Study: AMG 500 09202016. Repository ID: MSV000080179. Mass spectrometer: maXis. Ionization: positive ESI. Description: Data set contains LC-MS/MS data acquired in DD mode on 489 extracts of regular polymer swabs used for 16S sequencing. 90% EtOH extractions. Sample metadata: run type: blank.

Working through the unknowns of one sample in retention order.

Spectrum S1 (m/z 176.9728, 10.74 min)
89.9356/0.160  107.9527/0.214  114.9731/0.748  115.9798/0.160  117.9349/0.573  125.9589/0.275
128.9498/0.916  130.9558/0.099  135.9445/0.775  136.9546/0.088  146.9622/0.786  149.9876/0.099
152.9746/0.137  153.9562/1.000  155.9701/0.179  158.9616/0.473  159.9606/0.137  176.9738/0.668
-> Likely inorganic or metal-containing ion.

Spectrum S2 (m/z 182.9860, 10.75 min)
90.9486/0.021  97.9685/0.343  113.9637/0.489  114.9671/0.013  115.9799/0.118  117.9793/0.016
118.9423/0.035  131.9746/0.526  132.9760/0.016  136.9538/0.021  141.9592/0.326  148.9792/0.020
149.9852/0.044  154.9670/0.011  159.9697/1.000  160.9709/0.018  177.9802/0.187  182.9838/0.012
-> Likely inorganic or metal-containing ion.

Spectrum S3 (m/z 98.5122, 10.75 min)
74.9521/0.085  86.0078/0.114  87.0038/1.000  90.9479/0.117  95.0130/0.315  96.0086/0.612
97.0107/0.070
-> Unknown.

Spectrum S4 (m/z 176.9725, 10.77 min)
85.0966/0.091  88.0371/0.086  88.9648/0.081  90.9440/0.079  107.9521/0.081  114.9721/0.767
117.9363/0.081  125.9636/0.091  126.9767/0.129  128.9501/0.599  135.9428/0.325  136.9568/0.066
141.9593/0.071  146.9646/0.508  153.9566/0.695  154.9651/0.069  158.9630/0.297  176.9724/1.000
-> Likely inorganic or metal-containing ion.

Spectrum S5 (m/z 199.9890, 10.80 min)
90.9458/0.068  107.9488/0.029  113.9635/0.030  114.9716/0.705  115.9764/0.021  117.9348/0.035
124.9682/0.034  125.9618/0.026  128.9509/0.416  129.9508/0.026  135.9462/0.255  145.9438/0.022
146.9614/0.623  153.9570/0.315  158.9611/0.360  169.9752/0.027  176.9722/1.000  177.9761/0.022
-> Likely inorganic or metal-containing ion.

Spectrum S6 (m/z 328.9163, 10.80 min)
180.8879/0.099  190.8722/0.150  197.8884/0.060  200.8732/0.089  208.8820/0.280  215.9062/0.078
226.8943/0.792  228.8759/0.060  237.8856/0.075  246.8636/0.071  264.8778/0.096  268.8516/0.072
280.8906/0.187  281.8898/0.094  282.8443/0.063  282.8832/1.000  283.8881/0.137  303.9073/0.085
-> Likely inorganic or metal-containing ion.

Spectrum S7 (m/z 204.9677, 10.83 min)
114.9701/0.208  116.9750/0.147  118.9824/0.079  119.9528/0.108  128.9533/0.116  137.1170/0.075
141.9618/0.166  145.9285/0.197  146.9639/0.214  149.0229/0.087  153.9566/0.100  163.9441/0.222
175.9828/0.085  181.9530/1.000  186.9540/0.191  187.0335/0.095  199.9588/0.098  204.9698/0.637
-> Likely inorganic or metal-containing ion.

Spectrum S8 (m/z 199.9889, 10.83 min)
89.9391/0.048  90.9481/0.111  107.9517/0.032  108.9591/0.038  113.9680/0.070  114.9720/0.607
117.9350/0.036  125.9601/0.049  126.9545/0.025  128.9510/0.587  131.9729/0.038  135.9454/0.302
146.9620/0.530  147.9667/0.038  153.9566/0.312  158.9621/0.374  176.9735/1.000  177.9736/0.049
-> Likely inorganic or metal-containing ion.

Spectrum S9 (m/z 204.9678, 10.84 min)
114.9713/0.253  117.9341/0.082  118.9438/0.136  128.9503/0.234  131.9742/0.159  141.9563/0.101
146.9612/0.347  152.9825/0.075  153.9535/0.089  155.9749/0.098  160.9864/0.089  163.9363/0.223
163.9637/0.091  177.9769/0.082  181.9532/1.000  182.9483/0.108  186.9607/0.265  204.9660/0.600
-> Likely inorganic or metal-containing ion. A better scan would help confirm this.

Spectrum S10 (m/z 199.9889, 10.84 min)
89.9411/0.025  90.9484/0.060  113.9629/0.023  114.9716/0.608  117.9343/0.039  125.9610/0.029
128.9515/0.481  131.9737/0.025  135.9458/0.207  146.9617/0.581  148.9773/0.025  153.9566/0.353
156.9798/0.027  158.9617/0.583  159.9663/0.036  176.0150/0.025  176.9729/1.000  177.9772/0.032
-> Likely inorganic or metal-containing ion.

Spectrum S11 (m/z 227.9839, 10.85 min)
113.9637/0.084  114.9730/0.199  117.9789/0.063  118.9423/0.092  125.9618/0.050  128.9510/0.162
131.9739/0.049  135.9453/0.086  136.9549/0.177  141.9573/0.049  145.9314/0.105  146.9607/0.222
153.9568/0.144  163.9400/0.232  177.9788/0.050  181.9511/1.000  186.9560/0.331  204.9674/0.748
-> Likely inorganic or metal-containing ion.

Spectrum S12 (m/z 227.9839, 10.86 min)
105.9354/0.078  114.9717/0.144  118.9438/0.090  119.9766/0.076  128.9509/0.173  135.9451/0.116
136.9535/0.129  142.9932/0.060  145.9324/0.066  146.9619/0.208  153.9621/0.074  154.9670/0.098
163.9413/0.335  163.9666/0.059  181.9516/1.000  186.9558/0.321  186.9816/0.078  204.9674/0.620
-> Likely inorganic or metal-containing ion.

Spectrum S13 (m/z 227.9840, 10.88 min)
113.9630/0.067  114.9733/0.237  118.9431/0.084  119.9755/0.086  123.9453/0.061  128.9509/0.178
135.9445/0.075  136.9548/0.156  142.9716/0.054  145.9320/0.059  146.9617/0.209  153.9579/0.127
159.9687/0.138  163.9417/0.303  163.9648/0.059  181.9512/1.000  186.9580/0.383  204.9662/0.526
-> Likely inorganic or metal-containing ion.

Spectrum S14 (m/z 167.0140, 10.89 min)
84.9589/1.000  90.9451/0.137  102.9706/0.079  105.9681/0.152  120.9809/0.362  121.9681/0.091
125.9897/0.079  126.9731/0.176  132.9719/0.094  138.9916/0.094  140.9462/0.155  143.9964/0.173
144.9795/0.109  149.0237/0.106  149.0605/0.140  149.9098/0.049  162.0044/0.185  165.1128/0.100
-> Likely inorganic or metal-containing ion. A better scan would help confirm this.

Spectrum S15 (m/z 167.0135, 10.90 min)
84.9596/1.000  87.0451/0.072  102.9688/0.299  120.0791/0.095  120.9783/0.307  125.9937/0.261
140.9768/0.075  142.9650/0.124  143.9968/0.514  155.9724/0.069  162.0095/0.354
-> Likely inorganic or metal-containing ion.

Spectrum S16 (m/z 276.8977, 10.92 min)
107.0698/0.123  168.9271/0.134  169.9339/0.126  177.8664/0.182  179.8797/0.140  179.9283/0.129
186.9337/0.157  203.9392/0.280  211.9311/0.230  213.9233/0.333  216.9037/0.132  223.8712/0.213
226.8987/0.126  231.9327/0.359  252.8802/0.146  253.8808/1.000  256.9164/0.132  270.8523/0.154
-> Likely inorganic or metal-containing ion. A better scan would help confirm this.

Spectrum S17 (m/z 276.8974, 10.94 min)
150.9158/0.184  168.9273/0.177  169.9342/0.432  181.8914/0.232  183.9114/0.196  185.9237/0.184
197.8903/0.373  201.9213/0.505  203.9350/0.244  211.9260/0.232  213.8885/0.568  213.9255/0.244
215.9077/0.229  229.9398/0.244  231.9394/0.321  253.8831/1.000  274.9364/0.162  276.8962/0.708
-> Likely inorganic or metal-containing ion. A better scan would help confirm this.

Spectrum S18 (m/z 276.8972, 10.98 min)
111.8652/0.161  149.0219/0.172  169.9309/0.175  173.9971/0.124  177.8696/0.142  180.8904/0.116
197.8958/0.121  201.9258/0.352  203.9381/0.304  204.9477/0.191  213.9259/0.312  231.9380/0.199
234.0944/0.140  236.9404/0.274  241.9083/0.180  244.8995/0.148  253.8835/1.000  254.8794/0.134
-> Likely inorganic or metal-containing ion. A better scan would help confirm this.

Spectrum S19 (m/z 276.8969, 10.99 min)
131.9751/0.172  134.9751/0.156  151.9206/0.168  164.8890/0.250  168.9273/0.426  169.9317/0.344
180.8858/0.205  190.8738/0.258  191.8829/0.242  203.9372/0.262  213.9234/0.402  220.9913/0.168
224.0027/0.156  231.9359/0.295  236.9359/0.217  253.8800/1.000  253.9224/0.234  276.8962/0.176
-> Likely inorganic or metal-containing ion. A better scan would help confirm this.

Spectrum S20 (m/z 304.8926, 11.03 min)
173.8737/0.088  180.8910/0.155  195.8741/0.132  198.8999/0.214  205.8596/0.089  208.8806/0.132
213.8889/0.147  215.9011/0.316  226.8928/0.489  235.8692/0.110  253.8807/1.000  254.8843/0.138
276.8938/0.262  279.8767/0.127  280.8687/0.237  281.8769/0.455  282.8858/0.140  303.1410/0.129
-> Likely inorganic or metal-containing ion.

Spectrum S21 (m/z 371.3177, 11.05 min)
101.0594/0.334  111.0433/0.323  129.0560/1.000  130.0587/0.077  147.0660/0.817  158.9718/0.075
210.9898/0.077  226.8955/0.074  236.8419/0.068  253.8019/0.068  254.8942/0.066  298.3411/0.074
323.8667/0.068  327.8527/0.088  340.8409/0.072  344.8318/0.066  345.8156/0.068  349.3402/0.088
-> Best ion formula, uncertain: C22H43O4+.
Peak formulas, by exact mass: 101.0594 = C5H9O2+ | 111.0433 = C6H7O2+ | 147.0660 = C6H11O4+

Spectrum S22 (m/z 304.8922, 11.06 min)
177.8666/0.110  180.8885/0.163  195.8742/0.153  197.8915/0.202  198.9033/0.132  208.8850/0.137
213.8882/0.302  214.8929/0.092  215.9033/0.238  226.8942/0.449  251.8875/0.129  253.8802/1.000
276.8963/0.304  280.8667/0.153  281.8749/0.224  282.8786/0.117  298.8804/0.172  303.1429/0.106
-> Likely inorganic or metal-containing ion.

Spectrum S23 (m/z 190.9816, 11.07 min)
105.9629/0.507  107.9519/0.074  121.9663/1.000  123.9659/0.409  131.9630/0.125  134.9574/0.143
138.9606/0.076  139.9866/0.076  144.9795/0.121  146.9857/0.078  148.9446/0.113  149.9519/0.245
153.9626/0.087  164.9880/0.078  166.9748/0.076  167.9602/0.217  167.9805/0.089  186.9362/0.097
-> Likely inorganic or metal-containing ion. A better scan would help confirm this.

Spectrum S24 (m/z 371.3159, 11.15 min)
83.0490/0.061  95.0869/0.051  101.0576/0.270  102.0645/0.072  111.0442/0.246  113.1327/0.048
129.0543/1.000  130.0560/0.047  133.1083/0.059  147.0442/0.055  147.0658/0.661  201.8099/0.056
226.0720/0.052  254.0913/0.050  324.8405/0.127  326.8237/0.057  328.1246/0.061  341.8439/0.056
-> Best ion formula, uncertain: C22H43O4+. A better scan would help confirm this.
Peak formulas, by exact mass: 83.0490 = C5H7O+ | 111.0442 = C6H7O2+ | 113.1327 = C8H17+ | 129.0543 = C6H9O3+ | 147.0658 = C6H11O4+

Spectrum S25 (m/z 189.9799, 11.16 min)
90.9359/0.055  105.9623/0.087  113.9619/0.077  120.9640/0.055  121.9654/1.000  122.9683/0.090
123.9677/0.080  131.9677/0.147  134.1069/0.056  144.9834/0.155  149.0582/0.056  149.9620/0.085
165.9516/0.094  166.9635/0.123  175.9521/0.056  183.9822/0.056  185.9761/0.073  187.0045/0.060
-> Likely inorganic or metal-containing ion. A better scan would help confirm this.
